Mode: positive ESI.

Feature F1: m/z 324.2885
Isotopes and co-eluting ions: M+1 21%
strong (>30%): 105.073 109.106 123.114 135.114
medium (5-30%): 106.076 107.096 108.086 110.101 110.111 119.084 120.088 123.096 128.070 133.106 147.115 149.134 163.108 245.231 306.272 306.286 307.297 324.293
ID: Tentative composition C20H38NO2+. Much of the strong signal is not assigned to this ion. Retention 2.2 min. Energy setting: 20.

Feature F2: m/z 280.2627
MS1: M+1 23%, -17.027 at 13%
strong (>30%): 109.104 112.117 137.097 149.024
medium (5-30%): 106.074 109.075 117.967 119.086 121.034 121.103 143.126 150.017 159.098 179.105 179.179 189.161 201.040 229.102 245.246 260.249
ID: Tentative composition C18H34NO+. A better scan would help confirm this. Much of the strong signal is not assigned to this ion. Retention 2.2 min. Energy setting: 20.

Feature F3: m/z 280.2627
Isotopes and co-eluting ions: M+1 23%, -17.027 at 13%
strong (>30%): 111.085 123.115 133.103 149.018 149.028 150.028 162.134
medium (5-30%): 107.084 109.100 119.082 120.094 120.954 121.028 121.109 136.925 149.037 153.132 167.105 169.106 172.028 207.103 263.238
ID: Tentative composition C18H34NO+. Much of the strong signal is not assigned to this ion. Retention 2.2 min. Energy setting: 20.

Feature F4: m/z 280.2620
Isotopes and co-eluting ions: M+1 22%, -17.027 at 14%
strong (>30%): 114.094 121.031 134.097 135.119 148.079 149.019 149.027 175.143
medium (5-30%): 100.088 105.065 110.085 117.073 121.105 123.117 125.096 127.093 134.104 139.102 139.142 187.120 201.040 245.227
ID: Tentative composition C18H34NO+. Much of the strong signal is not assigned to this ion. Retention 2.2 min. Energy setting: 20.

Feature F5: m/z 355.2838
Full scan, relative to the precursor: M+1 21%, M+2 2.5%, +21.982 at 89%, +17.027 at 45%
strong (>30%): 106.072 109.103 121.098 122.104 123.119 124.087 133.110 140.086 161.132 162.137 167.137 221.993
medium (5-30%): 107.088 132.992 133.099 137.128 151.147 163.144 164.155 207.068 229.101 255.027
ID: Tentative composition C21H39O4+. Much of the strong signal is not assigned to this ion. Retention 2.3 min. Energy setting: 20.

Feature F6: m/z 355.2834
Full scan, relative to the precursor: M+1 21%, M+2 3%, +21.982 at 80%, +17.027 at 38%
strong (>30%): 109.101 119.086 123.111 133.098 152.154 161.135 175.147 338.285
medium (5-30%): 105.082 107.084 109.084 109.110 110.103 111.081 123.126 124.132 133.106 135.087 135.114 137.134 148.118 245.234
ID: Tentative composition C21H39O4+. Much of the strong signal is not assigned to this ion. Retention 2.3 min. Energy setting: 20.

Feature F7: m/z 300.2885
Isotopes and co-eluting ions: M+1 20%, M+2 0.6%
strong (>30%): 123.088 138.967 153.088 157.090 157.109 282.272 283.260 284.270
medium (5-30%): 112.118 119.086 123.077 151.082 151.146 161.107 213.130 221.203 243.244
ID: Tentative composition C18H38NO2+. Much of the strong signal is not assigned to this ion. Retention 2.3 min. Energy setting: 20.

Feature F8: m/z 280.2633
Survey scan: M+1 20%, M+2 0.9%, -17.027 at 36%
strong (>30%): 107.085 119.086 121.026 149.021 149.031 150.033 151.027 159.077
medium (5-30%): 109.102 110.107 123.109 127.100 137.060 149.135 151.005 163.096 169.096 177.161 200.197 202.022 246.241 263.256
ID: Tentative composition C18H34NO+. A better scan would help confirm this. Much of the strong signal is not assigned to this ion. Retention 2.3 min. Energy setting: 20.

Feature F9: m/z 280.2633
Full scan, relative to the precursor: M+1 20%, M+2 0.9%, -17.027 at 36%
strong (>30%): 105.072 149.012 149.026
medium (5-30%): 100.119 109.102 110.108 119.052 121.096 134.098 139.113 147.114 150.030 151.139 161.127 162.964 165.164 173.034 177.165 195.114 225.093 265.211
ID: Tentative composition C18H34NO+. A better scan would help confirm this. Much of the strong signal is not assigned to this ion. Retention 2.3 min. Energy setting: 20.

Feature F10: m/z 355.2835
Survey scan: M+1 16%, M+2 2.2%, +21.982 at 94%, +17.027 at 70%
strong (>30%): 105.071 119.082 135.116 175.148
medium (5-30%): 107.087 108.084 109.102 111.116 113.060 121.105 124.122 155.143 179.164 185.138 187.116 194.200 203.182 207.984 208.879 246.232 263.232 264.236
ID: The ion is C21H39O4+. Much of the strong signal is not assigned to this ion. Retention 2.3 min. Energy setting: 20.

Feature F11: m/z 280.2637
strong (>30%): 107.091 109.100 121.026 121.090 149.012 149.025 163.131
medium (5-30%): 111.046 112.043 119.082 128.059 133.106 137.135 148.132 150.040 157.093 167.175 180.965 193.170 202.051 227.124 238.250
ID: Tentative composition C18H34NO+. A better scan would help confirm this. Much of the strong signal is not assigned to this ion. Retention 2.3 min. Energy setting: 20.

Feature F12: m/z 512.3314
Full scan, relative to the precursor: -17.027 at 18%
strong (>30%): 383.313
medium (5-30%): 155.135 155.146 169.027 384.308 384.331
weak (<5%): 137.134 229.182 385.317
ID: Tentative composition C24H51NO8P+. This spectrum alone may not be enough to confirm it. Retention 2.2 min. Energy setting: 20.
Assigned peaks: 383.313: C23H43O4+; 169.027: C4H10O5P+
Possible structures for C24H47O8P [M+NH4]+ (probability): 37% CCCCCCCCCC(=O)OCC(COP(=O)(O)OC)OC(=O)CCCCCCCCC; 63% something else

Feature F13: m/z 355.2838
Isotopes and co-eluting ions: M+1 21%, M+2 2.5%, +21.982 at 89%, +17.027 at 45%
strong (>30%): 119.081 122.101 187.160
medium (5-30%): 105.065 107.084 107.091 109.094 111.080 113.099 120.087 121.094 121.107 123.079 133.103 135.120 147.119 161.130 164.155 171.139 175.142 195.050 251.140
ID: Tentative composition C21H39O4+. Much of the strong signal is not assigned to this ion. Retention 2.3 min. Energy setting: 20.

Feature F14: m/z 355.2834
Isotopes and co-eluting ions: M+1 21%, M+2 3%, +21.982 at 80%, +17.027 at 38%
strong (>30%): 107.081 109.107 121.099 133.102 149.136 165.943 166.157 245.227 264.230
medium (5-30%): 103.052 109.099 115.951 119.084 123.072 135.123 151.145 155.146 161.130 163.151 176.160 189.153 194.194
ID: Tentative composition C21H39O4+. Much of the strong signal is not assigned to this ion. Retention 2.3 min. Energy setting: 20.

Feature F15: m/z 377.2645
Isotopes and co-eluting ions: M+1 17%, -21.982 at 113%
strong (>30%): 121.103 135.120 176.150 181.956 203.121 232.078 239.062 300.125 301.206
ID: The ion is C21H38NaO4+. Another ion of the same compound would help confirm this. Much of the strong signal is not assigned to this ion. Retention 2.3 min. Energy setting: 20.

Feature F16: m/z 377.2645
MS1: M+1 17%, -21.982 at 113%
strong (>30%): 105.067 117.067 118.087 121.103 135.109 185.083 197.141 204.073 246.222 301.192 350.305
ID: Tentative composition C21H38NaO4+. Another ion of the same compound would help confirm this. Much of the strong signal is not assigned to this ion. Retention 2.3 min. Energy setting: 20.

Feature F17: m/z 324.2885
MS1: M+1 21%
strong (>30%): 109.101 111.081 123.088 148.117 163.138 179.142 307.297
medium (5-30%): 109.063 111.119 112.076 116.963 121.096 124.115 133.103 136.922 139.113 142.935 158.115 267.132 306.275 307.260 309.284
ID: The ion is C20H38NO2+. Much of the strong signal is not assigned to this ion. Retention 2.2 min. Energy setting: 20.

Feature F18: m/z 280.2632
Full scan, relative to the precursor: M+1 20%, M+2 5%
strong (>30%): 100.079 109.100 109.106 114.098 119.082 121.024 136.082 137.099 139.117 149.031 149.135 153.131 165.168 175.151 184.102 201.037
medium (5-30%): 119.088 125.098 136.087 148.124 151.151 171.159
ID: Tentative composition C18H34NO+. A better scan would help confirm this. Much of the strong signal is not assigned to this ion. Retention 2.2 min. Energy setting: 20.

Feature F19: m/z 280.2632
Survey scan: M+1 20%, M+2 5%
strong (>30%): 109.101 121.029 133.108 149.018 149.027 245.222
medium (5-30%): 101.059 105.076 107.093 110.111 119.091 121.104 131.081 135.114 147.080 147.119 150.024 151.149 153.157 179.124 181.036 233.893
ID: Tentative composition C18H34NO+. A better scan would help confirm this. Much of the strong signal is not assigned to this ion. Retention 2.2 min. Energy setting: 20.

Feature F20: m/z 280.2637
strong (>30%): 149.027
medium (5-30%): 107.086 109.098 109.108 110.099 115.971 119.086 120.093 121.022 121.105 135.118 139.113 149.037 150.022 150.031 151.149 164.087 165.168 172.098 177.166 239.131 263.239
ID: Tentative composition C18H34NO+. A better scan would help confirm this. Retention 2.3 min. Energy setting: 20.

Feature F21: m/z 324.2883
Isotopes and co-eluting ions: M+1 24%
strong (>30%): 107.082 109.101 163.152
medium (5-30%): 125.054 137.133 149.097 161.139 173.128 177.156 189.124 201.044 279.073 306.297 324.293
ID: Tentative composition C20H38NO2+. Much of the strong signal is not assigned to this ion. Retention 2.2 min. Energy setting: 20.

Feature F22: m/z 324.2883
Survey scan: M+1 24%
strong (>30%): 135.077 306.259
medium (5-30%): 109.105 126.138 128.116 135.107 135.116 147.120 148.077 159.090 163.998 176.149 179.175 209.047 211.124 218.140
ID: The ion is C20H38NO2+. A better scan would help confirm this. Much of the strong signal is not assigned to this ion. Retention 2.2 min. Energy setting: 20.

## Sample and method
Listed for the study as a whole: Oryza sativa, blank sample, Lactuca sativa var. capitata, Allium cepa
Instrument: Waters Xevo G2 Q-Tof
Run details: organism: Glycine max; tissue: seed
Project: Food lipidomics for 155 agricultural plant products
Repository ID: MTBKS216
